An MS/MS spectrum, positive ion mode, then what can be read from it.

{"Title": "F1", "PrecursorMz": 577.2253, "Z": "1+", "x": [51.0430,112.8955,118.9529,127.0502,184.0480,189.0522,243.0840,260.8803,261.1076,274.9296,287.0547,356.0685,413.2128,443.2110,445.1841,532.0114,577.2253], "rel": [8,10,9,14,10,12,35,11,12,14,101,12,12,10,37,10,1000], "assignment": ["","","","","","C9H10NaO3+","C9H16NaO6+","","","","C15H11O6+","","","","C22H30NaO8+","","C27H38NaO12+ (precursor)"]}
ID: Best ion formula, uncertain: C27H38NaO12+. Estimated probability 0.84. RT 187 s.
Chance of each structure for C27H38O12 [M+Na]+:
Ssioriside, COc1cc(CC(CO)C(COC2OCC(O)C(O)C2O)Cc2cc(OC)c(O)c(OC)c2)cc(OC)c1O (29%)
something else (71%)

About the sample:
Mass spectrometer: Q Exactive
Run type: blank
Method: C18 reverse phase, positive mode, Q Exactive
Data set: ONR Primary - Stool and Plasma
Keywords: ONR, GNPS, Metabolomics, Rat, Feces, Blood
